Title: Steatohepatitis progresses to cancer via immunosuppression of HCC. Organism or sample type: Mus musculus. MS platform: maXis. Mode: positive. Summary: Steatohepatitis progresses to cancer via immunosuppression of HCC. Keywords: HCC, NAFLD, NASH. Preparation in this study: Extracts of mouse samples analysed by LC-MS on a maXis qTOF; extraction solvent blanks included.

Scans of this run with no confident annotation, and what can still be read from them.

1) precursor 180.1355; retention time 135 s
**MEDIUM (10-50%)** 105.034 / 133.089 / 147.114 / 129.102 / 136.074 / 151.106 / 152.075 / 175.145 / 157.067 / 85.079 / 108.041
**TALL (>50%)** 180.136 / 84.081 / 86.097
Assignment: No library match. No confident formula. Fragments with one fitting formula: 86.097 C5H12N+, 84.081 C5H10N+. Commonly read as 86.097 (leucine or isoleucine immonium), 84.081 (lysine or pipecolate immonium), though other structures fit.

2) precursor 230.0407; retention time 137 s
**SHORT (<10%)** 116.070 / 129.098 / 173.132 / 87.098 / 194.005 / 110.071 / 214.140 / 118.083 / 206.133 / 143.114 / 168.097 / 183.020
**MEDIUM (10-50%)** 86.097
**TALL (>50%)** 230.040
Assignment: Ion formula C10H9NNaO4+; adduct and structure open. This ion alone may not settle the call.

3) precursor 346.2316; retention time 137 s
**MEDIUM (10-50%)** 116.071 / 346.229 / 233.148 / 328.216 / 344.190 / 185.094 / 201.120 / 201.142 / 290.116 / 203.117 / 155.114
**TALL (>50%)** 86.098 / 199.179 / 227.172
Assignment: Likely formula C16H31N3O5 ([M+H]+, ion C16H32N3O5+). A better scan would help confirm this.
Peak assignments: 346.229 precursor; 233.148 C10H21N2O4+; 227.172 C12H23N2O2+; 199.179 C11H23N2O+; 116.071 C5H10NO2+

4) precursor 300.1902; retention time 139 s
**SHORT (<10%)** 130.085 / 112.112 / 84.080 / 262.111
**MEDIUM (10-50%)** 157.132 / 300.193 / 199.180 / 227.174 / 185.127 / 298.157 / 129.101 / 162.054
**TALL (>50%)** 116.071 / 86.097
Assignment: Tentative composition C14H26N3O4+.
Candidates for C14H25N3O4 [M+H]+, with the chance of each: 0.18 Leu-Ala-Pro, CC(C)CC(N)C(=O)NC(C)C(=O)N1CCCC1C(=O)O; 0.11 Ile-Ala-Pro, CCC(C)C(N)C(=O)NC(C)C(=O)N1CCCC1C(=O)O; 0.10 Ala-Ile-Pro, CCC(C)C(NC(=O)C(C)N)C(=O)N1CCCC1C(=O)O; 0.05 Ala-Leu-Pro, CC(C)CC(NC(=O)C(C)N)C(=O)N1CCCC1C(=O)O; 0.56 none of these
Peak assignments: 300.193 precursor; 227.174 C12H23N2O2+ (loss of C2H3NO2); 199.180 C11H23N2O+; 185.127 C9H17N2O2+; 162.054 C9H8NO2+; 157.132 C8H17N2O+; 130.085 C6H12NO2+; 129.101 C6H13N2O+; 116.071 C5H10NO2+; 112.112 C7H14N+; 86.097 C5H12N+; 84.080 C5H10N+

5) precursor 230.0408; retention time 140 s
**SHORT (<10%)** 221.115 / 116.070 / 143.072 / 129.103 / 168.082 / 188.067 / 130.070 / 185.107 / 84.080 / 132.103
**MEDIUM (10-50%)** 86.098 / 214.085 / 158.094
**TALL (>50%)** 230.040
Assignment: Ion formula C10H9NNaO4+; adduct and structure open. This ion alone may not settle the call.

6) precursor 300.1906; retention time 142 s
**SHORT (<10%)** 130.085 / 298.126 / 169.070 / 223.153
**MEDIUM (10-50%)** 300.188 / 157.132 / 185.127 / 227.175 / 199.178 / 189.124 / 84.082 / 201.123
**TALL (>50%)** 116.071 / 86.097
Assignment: Tentative composition C14H26N3O4+. Likely class: Carboxylic acids and derivatives.
Candidates for C14H25N3O4 [M+H]+, with the chance of each: 0.20 Leu-Ala-Pro, CC(C)CC(N)C(=O)NC(C)C(=O)N1CCCC1C(=O)O; 0.10 Ala-Leu-Pro, CC(C)CC(NC(=O)C(C)N)C(=O)N1CCCC1C(=O)O; 0.09 Ala-Ile-Pro, CCC(C)C(NC(=O)C(C)N)C(=O)N1CCCC1C(=O)O; 0.08 Ile-Ala-Pro, CCC(C)C(N)C(=O)NC(C)C(=O)N1CCCC1C(=O)O; 0.53 none of these
Peak assignments: 300.188 precursor; 227.175 C12H23N2O2+ (loss of C2H3NO2); 201.123 C9H17N2O3+ (loss of C5H9NO); 199.178 C11H23N2O+; 185.127 C9H17N2O2+; 157.132 C8H17N2O+; 130.085 C6H12NO2+; 116.071 C5H10NO2+; 86.097 C5H12N+

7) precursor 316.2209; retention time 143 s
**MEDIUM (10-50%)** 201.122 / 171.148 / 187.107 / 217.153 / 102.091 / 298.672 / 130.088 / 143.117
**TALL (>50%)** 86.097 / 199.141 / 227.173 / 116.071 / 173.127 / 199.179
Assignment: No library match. Candidate ion formulas, none certain: C15H30N3O4+ (score 0.31, explains 75%). Fragments with one fitting formula: 116.071 C5H10NO2+, 86.097 C5H12N+. Commonly read as 86.097 (leucine or isoleucine immonium), though other structures fit.

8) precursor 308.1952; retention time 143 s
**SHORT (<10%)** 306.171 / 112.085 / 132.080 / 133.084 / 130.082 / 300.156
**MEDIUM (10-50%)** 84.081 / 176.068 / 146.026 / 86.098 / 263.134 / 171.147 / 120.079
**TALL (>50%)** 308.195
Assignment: Tentative composition C16H26N3O3+.

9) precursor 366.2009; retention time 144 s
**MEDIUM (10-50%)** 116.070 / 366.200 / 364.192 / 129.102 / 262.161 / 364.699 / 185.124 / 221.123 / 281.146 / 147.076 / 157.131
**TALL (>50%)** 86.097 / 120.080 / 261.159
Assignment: Tentative composition C18H28N3O5+.
Candidates for C18H27N3O5 [M+H]+, with the chance of each: 0.17 Leu-Ser-Phe, CC(C)CC(N)C(=O)NC(CO)C(=O)NC(Cc1ccccc1)C(=O)O; 0.11 Leu-Phe-Ser, CC(C)CC(N)C(=O)NC(Cc1ccccc1)C(=O)NC(CO)C(=O)O; 0.06 Ile-Ala-Tyr, CCC(C)C(N)C(=O)NC(C)C(=O)NC(Cc1ccc(O)cc1)C(=O)O; 0.06 Ser-Leu-Phe, CC(C)CC(NC(=O)C(N)CO)C(=O)NC(Cc1ccccc1)C(=O)O; 0.06 Phe-Leu-Ser, CC(C)CC(NC(=O)C(N)Cc1ccccc1)C(=O)NC(CO)C(=O)O; 0.54 none of these
Peak assignments: 366.200 precursor; 281.146 C14H21N2O4+ (loss of C4H7NO); 261.159 C15H21N2O2+; 147.076 C5H11N2O3+; 129.102 C6H13N2O+; 120.080 C8H10N+; 116.070 C5H10NO2+; 86.097 C5H12N+

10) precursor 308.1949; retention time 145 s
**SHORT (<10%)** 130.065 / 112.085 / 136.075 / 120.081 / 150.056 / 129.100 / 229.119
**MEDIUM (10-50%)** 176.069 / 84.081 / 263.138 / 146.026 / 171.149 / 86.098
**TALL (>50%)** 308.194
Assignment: Tentative composition C16H26N3O3+.
Peak assignments: 308.194 precursor; 263.138 C14H19N2O3+ (loss of C2H7N); 176.069 C10H10NO2+; 171.149 C9H19N2O+; 136.075 C8H10NO+; 130.065 C9H8N+; 129.100 C6H13N2O+; 120.081 C8H10N+; 112.085 C5H10N3+; 84.081 C5H10N+

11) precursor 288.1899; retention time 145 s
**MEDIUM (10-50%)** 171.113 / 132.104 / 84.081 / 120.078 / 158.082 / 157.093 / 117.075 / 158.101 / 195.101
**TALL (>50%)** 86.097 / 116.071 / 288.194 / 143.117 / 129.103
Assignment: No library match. Candidate ion formulas, none certain: C13H26N3O4+ (score 0.20, explains 55%). Fragments with one fitting formula: 129.103 C6H13N2O+, 116.071 C5H10NO2+, 86.097 C5H12N+, 84.081 C5H10N+. Commonly read as 86.097 (leucine or isoleucine immonium), 84.081 (lysine or pipecolate immonium), though other structures fit.

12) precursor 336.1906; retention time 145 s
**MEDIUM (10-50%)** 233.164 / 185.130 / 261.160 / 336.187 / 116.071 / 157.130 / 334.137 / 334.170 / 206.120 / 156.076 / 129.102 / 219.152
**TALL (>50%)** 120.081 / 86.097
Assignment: Tentative composition C17H26N3O4+.
Candidates for C17H25N3O4 [M+H]+, with the chance of each: 0.15 Leu-Phe-Gly, CC(C)CC(N)C(=O)NC(Cc1ccccc1)C(=O)NCC(=O)O; 0.06 Phe-Ile-Gly, CCC(C)C(NC(=O)C(N)Cc1ccccc1)C(=O)NCC(=O)O; 0.06 Gly-Leu-Phe, CC(C)CC(NC(=O)CN)C(=O)NC(Cc1ccccc1)C(=O)O; 0.05 Phe-Leu-Gly, CC(C)CC(NC(=O)C(N)Cc1ccccc1)C(=O)NCC(=O)O; 0.04 Leu-Gly-Phe, CC(C)CC(N)C(=O)NCC(=O)NC(Cc1ccccc1)C(=O)O; 0.64 none of these
Peak assignments: 336.187 precursor; 261.160 C15H21N2O2+ (loss of C2H5NO2); 233.164 C14H21N2O+; 185.130 C14H17+; 156.076 C6H10N3O2+; 129.102 C6H13N2O+; 120.081 C8H10N+; 116.071 C5H10NO2+; 86.097 C5H12N+

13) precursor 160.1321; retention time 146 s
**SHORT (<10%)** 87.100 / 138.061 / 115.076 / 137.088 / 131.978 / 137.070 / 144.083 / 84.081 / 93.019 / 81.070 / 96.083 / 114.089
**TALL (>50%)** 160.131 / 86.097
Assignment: Ion formula C8H18NO2+; adduct and structure open. A better scan would help confirm this.
Peak assignments: 160.131 precursor; 86.097 C5H12N+ (loss of C3H6O2)

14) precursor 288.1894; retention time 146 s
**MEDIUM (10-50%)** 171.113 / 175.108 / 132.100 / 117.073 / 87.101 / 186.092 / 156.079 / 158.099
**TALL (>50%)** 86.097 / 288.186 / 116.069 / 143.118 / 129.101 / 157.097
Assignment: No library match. No confident formula. Fragments with one fitting formula: 143.118 C7H15N2O+, 116.069 C5H10NO2+, 86.097 C5H12N+. Commonly read as 86.097 (leucine or isoleucine immonium), though other structures fit.

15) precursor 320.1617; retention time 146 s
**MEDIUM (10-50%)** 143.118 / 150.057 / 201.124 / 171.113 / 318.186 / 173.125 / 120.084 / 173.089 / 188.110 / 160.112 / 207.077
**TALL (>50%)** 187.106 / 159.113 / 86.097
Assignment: Likely formula C16H21N3O4 ([M+H]+, ion C16H22N3O4+). A better scan would help confirm this.
Candidates for C16H21N3O4 [M+H]+, with the chance of each: 0.07 Gly-Phe-Pro, NCC(=O)NC(Cc1ccccc1)C(=O)N1CCCC1C(=O)O; 0.07 Gly-Pro-Phe, NCC(=O)N1CCCC1C(=O)NC(Cc1ccccc1)C(=O)O; 0.86 none of these
Peak assignments: 187.106 C8H15N2O3+; 171.113 C8H15N2O2+; 160.112 C11H14N+; 159.113 C7H15N2O2+; 143.118 C7H15N2O+; 86.097 C5H12N+

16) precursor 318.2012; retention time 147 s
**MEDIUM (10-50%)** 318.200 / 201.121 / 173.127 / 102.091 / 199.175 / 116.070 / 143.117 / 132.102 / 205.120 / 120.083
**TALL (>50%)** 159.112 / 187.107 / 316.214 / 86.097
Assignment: Tentative composition C14H28N3O5+. Likely class: Carboxylic acids and derivatives.
Peak assignments: 318.200 precursor; 205.120 C13H17O2+; 201.121 C9H17N2O3+; 187.107 C8H15N2O3+; 173.127 C8H17N2O2+; 159.112 C7H15N2O2+; 143.117 C7H15N2O+; 132.102 C6H14NO2+; 116.070 C5H10NO2+; 102.091 C5H12NO+; 86.097 C5H12N+

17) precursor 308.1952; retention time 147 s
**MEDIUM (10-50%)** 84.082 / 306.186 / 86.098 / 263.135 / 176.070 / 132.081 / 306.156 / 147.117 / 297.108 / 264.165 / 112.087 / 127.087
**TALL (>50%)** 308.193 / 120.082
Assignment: Tentative composition C16H26N3O3+.

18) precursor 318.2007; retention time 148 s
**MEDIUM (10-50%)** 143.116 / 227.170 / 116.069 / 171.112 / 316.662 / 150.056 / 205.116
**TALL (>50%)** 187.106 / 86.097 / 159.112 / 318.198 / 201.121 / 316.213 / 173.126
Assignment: Likely formula C14H27N3O5 ([M+H]+, ion C14H28N3O5+). A better scan would help confirm this.
Candidates for C14H27N3O5 [M+H]+, with the chance of each: 0.11 Leu-Ser-Val, CC(C)CC(N)C(=O)NC(CO)C(=O)NC(C(=O)O)C(C)C; 0.09 Ser-Val-Ile, CCC(C)C(NC(=O)C(NC(=O)C(N)CO)C(C)C)C(=O)O; 0.06 Ile-Ser-Val, CCC(C)C(N)C(=O)NC(CO)C(=O)NC(C(=O)O)C(C)C; 0.06 Ser-Ile-Val, CCC(C)C(NC(=O)C(N)CO)C(=O)NC(C(=O)O)C(C)C; 0.05 Val-Ser-Ile, CCC(C)C(NC(=O)C(CO)NC(=O)C(N)C(C)C)C(=O)O; 0.63 none of these
Peak assignments: 318.198 precursor; 205.116 C8H17N2O4+; 201.121 C9H17N2O3+; 187.106 C8H15N2O3+; 171.112 C8H15N2O2+; 159.112 C7H15N2O2+; 116.069 C5H10NO2+; 86.097 C5H12N+

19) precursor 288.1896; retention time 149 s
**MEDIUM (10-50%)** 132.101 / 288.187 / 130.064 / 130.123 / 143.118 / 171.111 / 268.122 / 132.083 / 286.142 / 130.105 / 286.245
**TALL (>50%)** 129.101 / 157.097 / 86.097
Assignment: Tentative composition C13H26N3O4+.
Candidates for C13H25N3O4 [M+H]+, with the chance of each: 0.14 Gly-Val-Leu, CC(C)CC(NC(=O)C(NC(=O)CN)C(C)C)C(=O)O; 0.06 Gly-Val-Ile, CCC(C)C(NC(=O)C(NC(=O)CN)C(C)C)C(=O)O; 0.05 Val-Gly-Ile, CCC(C)C(NC(=O)CNC(=O)C(N)C(C)C)C(=O)O; 0.75 none of these
Peak assignments: 288.187 precursor; 171.111 C8H15N2O2+; 157.097 C7H13N2O2+; 143.118 C7H15N2O+; 132.101 C6H14NO2+; 130.123 C7H16NO+; 130.064 C9H8N+; 129.101 C6H13N2O+

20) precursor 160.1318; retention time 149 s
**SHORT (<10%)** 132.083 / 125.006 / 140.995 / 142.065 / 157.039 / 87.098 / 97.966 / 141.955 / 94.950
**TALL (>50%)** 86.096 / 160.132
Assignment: Tentative composition C8H18NO2+.
Peak assignments: 160.132 precursor; 86.096 C5H12N+ (loss of C3H6O2)

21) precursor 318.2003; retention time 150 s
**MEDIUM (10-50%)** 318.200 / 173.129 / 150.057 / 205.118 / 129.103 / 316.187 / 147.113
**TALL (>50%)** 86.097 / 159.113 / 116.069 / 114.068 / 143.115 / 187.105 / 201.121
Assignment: Ion formula C14H28N3O5+; adduct and structure open. A better scan would help confirm this.

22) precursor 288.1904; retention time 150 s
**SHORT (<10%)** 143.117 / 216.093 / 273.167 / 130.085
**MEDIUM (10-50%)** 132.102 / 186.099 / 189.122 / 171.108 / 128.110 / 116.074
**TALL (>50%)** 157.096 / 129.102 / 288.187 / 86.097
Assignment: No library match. Candidate ion formulas, none certain: C13H26N3O4+ (score 0.25, explains 73%). Fragments with one fitting formula: 86.097 C5H12N+. Commonly read as 86.097 (leucine or isoleucine immonium), though other structures fit.

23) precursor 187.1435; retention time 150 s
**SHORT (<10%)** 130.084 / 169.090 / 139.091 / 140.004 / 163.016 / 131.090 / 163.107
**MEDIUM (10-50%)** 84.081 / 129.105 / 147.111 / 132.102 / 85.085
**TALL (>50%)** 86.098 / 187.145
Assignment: Tentative composition C9H19N2O2+. A better scan would help confirm this.

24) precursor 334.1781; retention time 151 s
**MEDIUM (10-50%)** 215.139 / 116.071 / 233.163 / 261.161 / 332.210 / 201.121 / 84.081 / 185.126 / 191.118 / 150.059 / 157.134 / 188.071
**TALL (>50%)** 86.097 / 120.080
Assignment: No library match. Candidate ion formulas, none certain: C14H28N3O4S+ (score 0.12, explains 79%). Fragments with one fitting formula: 120.080 C8H10N+, 116.071 C5H10NO2+, 86.097 C5H12N+, 84.081 C5H10N+. Commonly read as 120.080 (phenylalanine immonium), 86.097 (leucine or isoleucine immonium), 84.081 (lysine or pipecolate immonium), though other structures fit.

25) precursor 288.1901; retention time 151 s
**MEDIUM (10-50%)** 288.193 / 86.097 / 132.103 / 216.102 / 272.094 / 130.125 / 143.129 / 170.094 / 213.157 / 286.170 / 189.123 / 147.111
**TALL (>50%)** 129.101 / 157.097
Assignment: Tentative composition C13H26N3O4+. Likely class: Carboxylic acids and derivatives.
Candidates for C13H25N3O4 [M+H]+, with the chance of each: 0.09 Gly-Val-Ile, CCC(C)C(NC(=O)C(NC(=O)CN)C(C)C)C(=O)O; 0.09 Gly-Val-Leu, CC(C)CC(NC(=O)C(NC(=O)CN)C(C)C)C(=O)O; 0.82 none of these
Peak assignments: 288.193 precursor; 213.157 C11H21N2O2+ (loss of C2H5NO2); 189.123 C8H17N2O3+ (loss of C5H9NO); 170.094 C12H12N+; 157.097 C7H13N2O2+; 147.111 C6H15N2O2+; 132.103 C6H14NO2+; 129.101 C6H13N2O+; 86.097 C5H12N+

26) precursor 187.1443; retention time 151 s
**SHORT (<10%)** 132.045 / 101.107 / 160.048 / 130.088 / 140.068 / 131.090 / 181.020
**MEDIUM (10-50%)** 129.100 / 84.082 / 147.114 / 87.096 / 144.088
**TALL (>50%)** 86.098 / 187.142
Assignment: Tentative composition C9H19N2O2+. A better scan would help confirm this.

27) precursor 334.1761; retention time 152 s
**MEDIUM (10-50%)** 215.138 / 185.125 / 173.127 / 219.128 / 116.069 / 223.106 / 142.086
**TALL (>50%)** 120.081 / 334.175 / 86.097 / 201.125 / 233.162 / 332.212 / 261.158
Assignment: Tentative composition C17H24N3O4+. A better scan would help confirm this.
Peak assignments: 334.175 precursor; 261.158 C15H21N2O2+ (loss of C2H3NO2); 233.162 C14H21N2O+; 223.106 C11H15N2O3+; 215.138 C10H19N2O3+; 173.127 C8H17N2O2+; 142.086 C7H12NO2+; 120.081 C8H10N+; 116.069 C5H10NO2+; 86.097 C5H12N+

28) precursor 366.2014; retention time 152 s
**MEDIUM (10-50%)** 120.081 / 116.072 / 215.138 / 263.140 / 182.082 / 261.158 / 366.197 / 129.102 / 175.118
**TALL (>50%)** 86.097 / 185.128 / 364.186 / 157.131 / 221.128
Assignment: Tentative composition C18H28N3O5+.
Candidates for C18H27N3O5 [M+H]+, with the chance of each: 0.18 Leu-Ala-Tyr, CC(C)CC(N)C(=O)NC(C)C(=O)NC(Cc1ccc(O)cc1)C(=O)O; 0.05 Ile-Ala-Tyr, CCC(C)C(N)C(=O)NC(C)C(=O)NC(Cc1ccc(O)cc1)C(=O)O; 0.04 Leu-Ser-Phe, CC(C)CC(N)C(=O)NC(CO)C(=O)NC(Cc1ccccc1)C(=O)O; 0.04 Ala-Leu-Tyr, CC(C)CC(NC(=O)C(C)N)C(=O)NC(Cc1ccc(O)cc1)C(=O)O; 0.69 none of these
Peak assignments: 366.197 precursor; 261.158 C15H21N2O2+; 221.128 C12H17N2O2+; 215.138 C10H19N2O3+; 185.128 C9H17N2O2+; 182.082 C9H12NO3+; 157.131 C8H17N2O+; 129.102 C6H13N2O+; 120.081 C8H10N+; 86.097 C5H12N+

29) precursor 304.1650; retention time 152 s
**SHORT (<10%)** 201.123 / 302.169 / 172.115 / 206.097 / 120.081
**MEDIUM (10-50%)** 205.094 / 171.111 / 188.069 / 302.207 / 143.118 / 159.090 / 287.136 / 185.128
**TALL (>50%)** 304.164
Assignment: Likely Val-trp, CC(C)C(N)C(=O)NC(Cc1c[nH]c2ccccc12)C(=O)O or a close isomer (C16H21N3O3, [M+H]+).
Candidates for C16H21N3O3 [M+H]+, with the chance of each: 0.21 Val-trp, CC(C)C(N)C(=O)NC(Cc1c[nH]c2ccccc12)C(=O)O; 0.13 2-(2-aminopentanoylamino)-3-(1H-indol-3-yl)propanoic acid, CCCC(N)C(=O)NC(Cc1c[nH]c2ccccc12)C(=O)O; 0.66 none of these
Peak assignments: 304.164 precursor; 287.136 C16H19N2O3+ (loss of NH3); 205.094 C11H13N2O2+ (loss of C5H9NO); 201.123 C9H17N2O3+; 188.069 C11H10NO2+; 185.128 C9H17N2O2+; 171.111 C8H15N2O2+; 159.090 C10H11N2+; 143.118 C7H15N2O+; 120.081 C8H10N+
